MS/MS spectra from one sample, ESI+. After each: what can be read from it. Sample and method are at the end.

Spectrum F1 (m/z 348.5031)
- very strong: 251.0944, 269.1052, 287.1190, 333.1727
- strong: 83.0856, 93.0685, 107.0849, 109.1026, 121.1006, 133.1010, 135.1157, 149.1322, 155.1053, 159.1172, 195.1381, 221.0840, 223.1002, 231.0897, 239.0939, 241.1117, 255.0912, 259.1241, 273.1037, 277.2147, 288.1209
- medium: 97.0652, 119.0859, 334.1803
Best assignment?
Low-mass fragments fit 133.1010 C10H13+, 121.1006 C9H13+, 119.0859 C9H11+, 107.0849 C8H11+, 97.0652 C6H9O+, 83.0856 C6H11+. Formula: undetermined. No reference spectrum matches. Eluted at 5.3 min.

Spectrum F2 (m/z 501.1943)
- very strong: 457.2047 [C20H34NaO10+ (CO2 lost)], 501.1957 [C21H34NaO12+ (precursor)]
- strong: 253.1393, 395.2046 [C19H32NaO7+ (C2H2O5 lost)], 415.1952
- medium: 397.1821 [C18H30NaO8+ (C3H4O4 lost)], 439.1950 [C20H32NaO9+ (CH2O3 lost)], 458.2098
- weak: 86.0977, 120.0809, 353.1930 [C17H30NaO6+ (C4H4O6 lost)], 416.1996, 459.2070
Annotation?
Tentative composition C21H34NaO12+. Confidence 0.56. Eluted at 4.3 min.

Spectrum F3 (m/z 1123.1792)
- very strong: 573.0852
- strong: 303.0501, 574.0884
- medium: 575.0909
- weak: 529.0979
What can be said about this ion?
The ion is C48H44NaO30+. Much of the strong signal is not assigned to this ion. Eluted at 4.1 min.

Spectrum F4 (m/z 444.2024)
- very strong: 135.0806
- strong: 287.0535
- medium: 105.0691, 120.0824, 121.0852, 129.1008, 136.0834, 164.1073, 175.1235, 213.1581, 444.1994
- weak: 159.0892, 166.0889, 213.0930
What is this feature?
Low-mass fragments fit 164.1073 C10H14NO+, 135.0806 C9H11O+. Formula: undetermined. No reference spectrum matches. Eluted at 4.0 min.

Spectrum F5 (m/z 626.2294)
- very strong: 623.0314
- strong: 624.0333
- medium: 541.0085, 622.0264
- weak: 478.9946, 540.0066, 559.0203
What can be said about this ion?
Tentative composition C25H40NO17+. Much of the strong signal is not assigned to this ion. Eluted at 4.8 min.

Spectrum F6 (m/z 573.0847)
- very strong: 303.0499 [C15H11O7+], 573.0850 [C24H22NaO15+ (precursor)]
- strong: 271.0426 [C9H12NaO8+], 324.0250, 325.0322 [C15H10NaO7+], 377.0187, 529.0947 [C23H22NaO13+ (CO2 lost)]
- medium: 227.0529 [C8H12NaO6+], 304.0533, 326.0345, 340.9961 [C7H10NaO14+], 359.0090 [C9H11O15+], 395.0295, 487.0849 [C21H20NaO12+ (C3H2O3 lost)], 503.0489, 521.0605, 530.0983
- weak: 127.0386, 167.0321, 272.0472, 305.0542, 378.0224, 396.0338, 488.0910, 504.0540, 527.0500, 531.1022
What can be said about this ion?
[M+Na]+ of C24H22O15; probably Quercetin 3-O-malonylglucoside, O=C(O)CC(=O)OCC1OC(Oc2c(-c3ccc(O)c(O)c3)oc3cc(O)cc(O)c3c2=O)C(O)C(O)C1O or a near isomer. Confidence 0.88. Eluted at 4.0 min.

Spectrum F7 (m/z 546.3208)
- very strong: 405.3015
- strong: 331.2662, 349.2744 [C22H37O3+ (C5H12NO5P lost)], 406.3032
- medium: 123.0772, 133.1007 [C10H13+], 147.1169 [C11H15+], 167.1422 [C11H19O+], 179.1447, 180.1514, 216.0646 [C12H10NO3+], 289.2160 [C19H29O2+], 290.2209, 294.2191 [C14H33NO3P+], 332.2650, 374.3074, 375.2899 [C24H39O3+ (C3H10NO5P lost)], 387.2913, 407.3115, 503.2809
- weak: 193.1604
Identity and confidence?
C27H49NO8P+; most likely C27H48NO8P as [M+H]+. No structure assigned. Likely class: Glycerophospholipids. Confidence 0.89. Eluted at 6.2 min.
Chance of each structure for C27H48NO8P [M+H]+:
- 0.15 CCCCCc1oc(C=CCCCCCCCCC(=O)OC(CO)COP(=O)(O)OCCN)c(C)c1C (in silico)
- 0.85 other

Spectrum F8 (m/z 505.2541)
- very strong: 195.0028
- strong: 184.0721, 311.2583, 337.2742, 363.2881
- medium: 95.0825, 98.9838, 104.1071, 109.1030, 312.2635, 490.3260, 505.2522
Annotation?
Candidate ion formulas, none certain: C22H43NaO9P+ (77% of fragment height). The first would be C22H43O9P as [M+Na]+. Under C22H43NaO9P+: fragment formulas: 363.2881 C21H40NaO3+, 337.2742 C21H37O3+, 311.2583 C19H35O3+, 195.0028 C3H9NaO6P+. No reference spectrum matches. Eluted at 6.9 min.

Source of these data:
Source given for the study: food metagenome
Acquired on: maXis
Preparation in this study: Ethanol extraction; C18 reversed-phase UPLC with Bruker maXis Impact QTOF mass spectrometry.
Extract: ethanol
Method: C18 RP-UPLC, Bruker maXis Impact QTOF
Material: food
Data set: ONR - Human Diet - QTOF
